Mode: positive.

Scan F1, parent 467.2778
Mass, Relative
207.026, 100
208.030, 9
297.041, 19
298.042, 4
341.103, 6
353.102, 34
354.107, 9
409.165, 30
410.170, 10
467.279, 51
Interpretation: Ion C27H40NaO5+, likely [M+Na]+ of C27H40O5; structure open. Class: Prenol lipids. Another ion of the same compound would help confirm this. Observed at 8.5 min.
Peak formulas, by exact mass: 207.026 C8H8NaO5+ | 467.279 C27H40NaO5+ precursor

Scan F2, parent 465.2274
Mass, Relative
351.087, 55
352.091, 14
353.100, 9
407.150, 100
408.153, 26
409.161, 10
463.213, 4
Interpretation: Formula candidates: C28H33O6+ (52% of fragment height). Under C28H33O6+: assigned ions: 407.150 C24H23O6+, 351.087 C20H15O6+. Observed at 8.6 min.

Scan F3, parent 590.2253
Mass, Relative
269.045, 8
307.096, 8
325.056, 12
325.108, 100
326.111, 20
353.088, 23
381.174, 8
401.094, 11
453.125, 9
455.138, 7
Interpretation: Best ion formula, uncertain: C29H36NO12+. Observed at 7.8 min.
Peak formulas, by exact mass: 269.045 C15H9O5+ | 307.096 C19H15O4+ | 325.056 C14H13O9+ | 325.108 C19H17O5+ | 353.088 C16H17O9+

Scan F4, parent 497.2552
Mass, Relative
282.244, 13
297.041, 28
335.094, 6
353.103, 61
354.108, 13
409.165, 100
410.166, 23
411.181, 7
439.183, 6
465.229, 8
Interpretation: Formula candidates: C30H33N4O3+ (55% of fragment height). Observed at 8.4 min.

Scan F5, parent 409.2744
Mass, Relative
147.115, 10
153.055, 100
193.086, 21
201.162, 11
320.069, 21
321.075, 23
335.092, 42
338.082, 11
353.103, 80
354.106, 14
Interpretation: The ion is C27H37O3+. Much of the strong signal is not assigned to this ion. Observed at 7.9 min.

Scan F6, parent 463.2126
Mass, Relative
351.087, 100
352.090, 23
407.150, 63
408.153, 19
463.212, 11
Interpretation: Ion C28H31O6+, likely [M+H]+ of C28H30O6; structure open. Class: Benzopyrans. Observed at 9.1 min.
Peak formulas, by exact mass: 351.087 C20H15O6+ | 407.150 C24H23O6+ (C4H8 lost) | 463.212 C28H31O6+ precursor

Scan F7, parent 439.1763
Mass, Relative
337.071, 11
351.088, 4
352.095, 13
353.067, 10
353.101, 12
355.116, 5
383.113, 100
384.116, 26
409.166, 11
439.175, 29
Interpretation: Ion C25H27O7+, likely [M+H]+ of C25H26O7; structure open. Observed at 8.2 min.
Peak formulas, by exact mass: 337.071 C19H13O6+ | 352.095 C20H16O6+• | 353.101 C20H17O6+ (C5H10O lost) | 355.116 C20H19O6+ (C5H8O lost) | 383.113 C21H19O7+ (C4H8 lost) | 409.166 C24H25O6+ (CH2O lost) | 439.175 C25H27O7+ precursor
Ranked candidates for C25H26O7 [M+H]+: CC(C)=CCc1cc(-c2oc3c4c(cc(O)c3c(=O)c2O)OC(C)C4(C)C)cc(O)c1O 20% | Broussonol E, CC(C)=CCc1cc(-c2oc3cc(O)c(CC=C(C)C)c(O)c3c(=O)c2O)cc(O)c1O 4% | not listed 76%

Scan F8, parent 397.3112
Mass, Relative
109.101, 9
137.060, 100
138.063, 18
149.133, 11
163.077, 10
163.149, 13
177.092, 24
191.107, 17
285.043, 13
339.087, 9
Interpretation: Formula candidates: C27H41O2+ (45% of fragment height). Under C27H41O2+: fragment formulas: 191.107 C12H15O2+, 177.092 C11H13O2+, 163.149 C12H19+, 149.133 C11H17+, 137.060 C8H9O2+, 109.101 C8H13+. Observed at 8.1 min.

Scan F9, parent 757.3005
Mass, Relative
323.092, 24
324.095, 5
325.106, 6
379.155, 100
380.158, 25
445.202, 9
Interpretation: Possibly a dimer of the ion at 379.155. Formula candidates: C44H46NaO10+ (100% of fragment height). Observed at 8.3 min.

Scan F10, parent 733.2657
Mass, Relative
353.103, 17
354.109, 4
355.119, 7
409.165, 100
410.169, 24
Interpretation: Not annotated. Observed at 9.1 min.

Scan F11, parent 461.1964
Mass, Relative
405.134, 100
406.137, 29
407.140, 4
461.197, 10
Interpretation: Best ion formula, uncertain: C28H29O6+. Observed at 9.5 min.
Peak formulas, by exact mass: 405.134 C24H21O6+ (C4H8 lost) | 461.197 C28H29O6+ precursor

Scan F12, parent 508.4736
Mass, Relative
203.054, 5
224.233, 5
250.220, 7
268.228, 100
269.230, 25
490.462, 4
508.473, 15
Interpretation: Best ion formula, uncertain: C32H62NO3+. Observed at 8.9 min.
Peak formulas, by exact mass: 268.228 C16H30NO2+ | 490.462 C32H60NO2+ (H2O lost) | 508.473 C32H62NO3+ precursor

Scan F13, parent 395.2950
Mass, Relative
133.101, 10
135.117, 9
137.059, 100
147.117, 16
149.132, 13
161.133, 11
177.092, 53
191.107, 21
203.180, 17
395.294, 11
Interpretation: Best ion formula, uncertain: C27H39O2+. Class: Prenol lipids. Observed at 8.1 min.
Peak formulas, by exact mass: 133.101 C10H13+ | 135.117 C10H15+ | 137.059 C8H9O2+ | 147.117 C11H15+ | 149.132 C11H17+ | 161.133 C12H17+ | 177.092 C11H13O2+ | 191.107 C12H15O2+ | 203.180 C15H23+ | 395.294 C27H39O2+ precursor

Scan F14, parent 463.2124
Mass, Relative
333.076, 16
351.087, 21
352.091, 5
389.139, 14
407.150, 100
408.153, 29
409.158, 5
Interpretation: Ion C28H31O6+, likely [M+H]+ of C28H30O6; structure open. Class: Benzopyrans. Observed at 8.7 min.
Peak formulas, by exact mass: 333.076 C20H13O5+ | 351.087 C20H15O6+ | 389.139 C24H21O5+ (C4H10O lost) | 407.150 C24H23O6+ (C4H8 lost)

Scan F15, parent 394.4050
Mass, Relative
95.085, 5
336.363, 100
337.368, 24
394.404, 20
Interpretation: Ion C26H52NO+, likely [M+H]+ of C26H51NO; structure open. Observed at 9.1 min.
Peak formulas, by exact mass: 95.085 C7H11+ | 336.363 C23H46N+ (C3H6O lost) | 394.404 C26H52NO+ precursor

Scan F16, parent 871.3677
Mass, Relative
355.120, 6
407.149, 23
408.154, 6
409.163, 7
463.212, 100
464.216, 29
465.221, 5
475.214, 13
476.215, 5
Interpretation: Best ion formula, uncertain: C52H55O12+. Observed at 8.8 min.
Peak formulas, by exact mass: 407.149 C24H23O6+ | 409.163 C24H25O6+ | 463.212 C28H31O6+

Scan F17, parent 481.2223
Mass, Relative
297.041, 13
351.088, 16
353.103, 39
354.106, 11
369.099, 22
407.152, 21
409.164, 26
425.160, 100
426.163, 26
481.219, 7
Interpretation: Ion C28H33O7+, likely [M+H]+ of C28H32O7; structure open. Class: Benzopyrans. Observed at 7.9 min.
Peak formulas, by exact mass: 297.041 C16H9O6+ | 353.103 C20H17O6+ | 409.164 C24H25O6+ (C4H8O lost) | 425.160 C24H25O7+ (C4H8 lost) | 481.219 C28H33O7+ precursor

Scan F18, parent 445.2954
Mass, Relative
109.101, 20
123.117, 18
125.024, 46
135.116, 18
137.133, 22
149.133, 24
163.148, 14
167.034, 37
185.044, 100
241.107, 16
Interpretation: Ion C27H41O5+, likely [M+H]+ of C27H40O5; structure open. Class: Prenol lipids. Observed at 8.5 min.
Peak formulas, by exact mass: 109.101 C8H13+ | 123.117 C9H15+ | 125.024 C6H5O3+ | 135.116 C10H15+ | 137.133 C10H17+ | 149.133 C11H17+ | 163.148 C12H19+ | 167.034 C8H7O4+ | 185.044 C8H9O5+ | 241.107 C12H17O5+

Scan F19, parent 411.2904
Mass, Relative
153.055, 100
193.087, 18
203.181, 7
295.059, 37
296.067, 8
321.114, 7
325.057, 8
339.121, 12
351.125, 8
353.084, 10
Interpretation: Best ion formula, uncertain: C27H39O3+. Class: Prenol lipids. Observed at 7.8 min.
Peak formulas, by exact mass: 153.055 C8H9O3+ | 193.087 C11H13O3+

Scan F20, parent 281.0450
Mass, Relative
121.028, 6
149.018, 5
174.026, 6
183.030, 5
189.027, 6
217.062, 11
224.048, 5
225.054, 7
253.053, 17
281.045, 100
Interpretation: Best ion formula, uncertain: C16H9O5+. Observed at 7.7 min.

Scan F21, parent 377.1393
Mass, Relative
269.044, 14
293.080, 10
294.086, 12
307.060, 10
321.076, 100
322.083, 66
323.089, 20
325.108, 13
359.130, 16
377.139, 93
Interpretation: Best ion formula, uncertain: C23H21O5+. Observed at 8.1 min.
Peak formulas, by exact mass: 269.044 C15H9O5+ | 293.080 C18H13O4+ (C5H8O lost) | 307.060 C18H11O5+ (C5H10 lost) | 321.076 C19H13O5+ (C4H8 lost) | 322.083 C19H14O5+• | 325.108 C19H17O5+ (C4H4 lost) | 377.139 C23H21O5+ precursor

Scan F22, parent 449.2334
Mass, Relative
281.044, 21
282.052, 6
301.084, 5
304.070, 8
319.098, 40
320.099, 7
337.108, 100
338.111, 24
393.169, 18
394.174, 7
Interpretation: Best ion formula, uncertain: C28H33O5+. Observed at 8.8 min.
Peak formulas, by exact mass: 281.044 C16H9O5+ | 319.098 C20H15O4+ | 337.108 C20H17O5+ | 393.169 C24H25O5+ (C4H8 lost)

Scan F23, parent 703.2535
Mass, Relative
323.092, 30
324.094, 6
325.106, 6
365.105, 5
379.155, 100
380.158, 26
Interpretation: Not annotated. Observed at 8.9 min.

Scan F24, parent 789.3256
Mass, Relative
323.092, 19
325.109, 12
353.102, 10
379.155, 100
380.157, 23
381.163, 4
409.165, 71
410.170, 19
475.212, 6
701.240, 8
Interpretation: Best ion formula, uncertain: C35H49N8O11S+. Observed at 8.4 min.

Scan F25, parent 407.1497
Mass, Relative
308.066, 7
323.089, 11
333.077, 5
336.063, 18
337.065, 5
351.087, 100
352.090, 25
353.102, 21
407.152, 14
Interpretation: Best ion formula, uncertain: C24H23O6+. Possibly formed in the source. Observed at 8.8 min.
Peak formulas, by exact mass: 333.077 C20H13O5+ (C4H10O lost) | 336.063 C19H12O6+• | 351.087 C20H15O6+ (C4H8 lost) | 353.102 C20H17O6+ (C4H6 lost) | 407.152 C24H23O6+ precursor

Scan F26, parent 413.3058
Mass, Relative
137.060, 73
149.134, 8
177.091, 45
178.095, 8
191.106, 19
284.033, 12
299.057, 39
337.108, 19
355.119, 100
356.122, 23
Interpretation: The ion is C27H41O3+. Much of the strong signal is not assigned to this ion. Observed at 8.2 min.

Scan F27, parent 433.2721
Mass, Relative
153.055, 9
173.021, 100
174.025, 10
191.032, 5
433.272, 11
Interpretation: Best ion formula, uncertain: C27H38NaO3+. Another ion of the same compound would help confirm this. Observed at 9.3 min.
Peak formulas, by exact mass: 153.055 C8H9O3+ | 173.021 C8H6NaO3+ | 433.272 C27H38NaO3+ precursor

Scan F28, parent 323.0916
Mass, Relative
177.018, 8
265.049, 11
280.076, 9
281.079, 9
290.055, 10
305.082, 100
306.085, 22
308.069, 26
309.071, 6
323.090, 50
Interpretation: Ion C19H15O5+, likely [M+H]+ of C19H14O5; structure open. Observed at 8.4 min.
Peak formulas, by exact mass: 177.018 C9H5O4+ | 265.049 C16H9O4+ (C3H6O lost) | 305.082 C19H13O4+ (H2O lost) | 308.069 C18H12O5+• | 323.090 C19H15O5+ precursor

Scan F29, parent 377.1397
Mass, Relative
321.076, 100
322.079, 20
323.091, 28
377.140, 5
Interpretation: Best ion formula, uncertain: C23H21O5+. Observed at 8.7 min.
Peak formulas, by exact mass: 321.076 C19H13O5+ (C4H8 lost) | 323.091 C19H15O5+ (C4H6 lost) | 377.140 C23H21O5+ precursor

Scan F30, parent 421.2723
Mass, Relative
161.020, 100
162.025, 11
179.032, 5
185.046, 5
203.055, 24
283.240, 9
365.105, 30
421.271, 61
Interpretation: Formula candidates: C21H42O6P+ (48% of fragment height). Observed at 9.1 min.

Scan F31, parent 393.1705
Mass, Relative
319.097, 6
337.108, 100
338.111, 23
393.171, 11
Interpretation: Ion C24H25O5+, likely [M+H]+ of C24H24O5; structure open. Observed at 9.5 min.
Peak formulas, by exact mass: 319.097 C20H15O4+ (C4H10O lost) | 337.108 C20H17O5+ (C4H8 lost) | 393.171 C24H25O5+ precursor
Ranked candidates for C24H24O5 [M+H]+: CC(C)=C=CC1(C)C(=O)C=Cc2oc3cc(O)c(CC=C(C)C)c(O)c3c(=O)c21 13% | Mesuol, CC(C)=CCc1c(O)c(C(=O)C(C)C)c(O)c2c(-c3ccccc3)cc(=O)oc12 6% | Calabaxanthone, COc1ccc2oc3cc4c(c(O)c3c(=O)c2c1CC=C(C)C)C=CC(C)(C)O4 5% | Isomesuol, CC(C)=CCc1c(O)c(C(=O)C(C)C)c2oc(=O)cc(-c3ccccc3)c2c1O 3% | CCCC(=O)c1c(O)c(CC=C(C)C)c(O)c2c(-c3ccccc3)cc(=O)oc12 3% | not listed 70%

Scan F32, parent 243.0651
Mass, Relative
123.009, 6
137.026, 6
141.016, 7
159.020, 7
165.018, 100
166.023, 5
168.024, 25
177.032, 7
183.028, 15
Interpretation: Best ion formula, uncertain: C14H11O4+. Observed at 7.6 min.
Peak formulas, by exact mass: 165.018 C8H5O4+ (C6H6 lost)

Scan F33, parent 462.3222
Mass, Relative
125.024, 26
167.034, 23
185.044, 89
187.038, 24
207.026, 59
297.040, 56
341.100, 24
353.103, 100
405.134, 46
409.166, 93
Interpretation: Best ion formula, uncertain: C27H44NO5+. Much of the strong signal is not assigned to this ion. Observed at 8.5 min.

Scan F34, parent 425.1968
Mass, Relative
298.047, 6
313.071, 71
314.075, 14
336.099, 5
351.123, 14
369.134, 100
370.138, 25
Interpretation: [M+H]+ of C25H28O6; probably beta-Mangostin, COc1cc2oc3cc(O)c(OC)c(CC=C(C)C)c3c(=O)c2c(O)c1CC=C(C)C or a near isomer. Class: Benzopyrans. Observed at 8.6 min.
Peak formulas, by exact mass: 313.071 C17H13O6+ | 351.123 C21H19O5+ (C4H10O lost) | 369.134 C21H21O6+ (C4H8 lost)
Ranked candidates for C25H28O6 [M+H]+: beta-Mangostin, COc1cc2oc3cc(O)c(OC)c(CC=C(C)C)c3c(=O)c2c(O)c1CC=C(C)C 19% | Cowaxanthone B, COc1cc2oc3cc(O)c(CC=C(C)C)c(O)c3c(=O)c2c(CC=C(C)C)c1OC 5% | not listed 76%

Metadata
Source given for the study: food metagenome
Acquired on: maXis
Material: mangosteen
Food category: food_source_plant
Setting: solid material, frozen
Extract: ethanol-water (19:1)
Method: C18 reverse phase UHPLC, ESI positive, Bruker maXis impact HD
Dataset: GFOP - Food - Beverage - Data set 1
MassIVE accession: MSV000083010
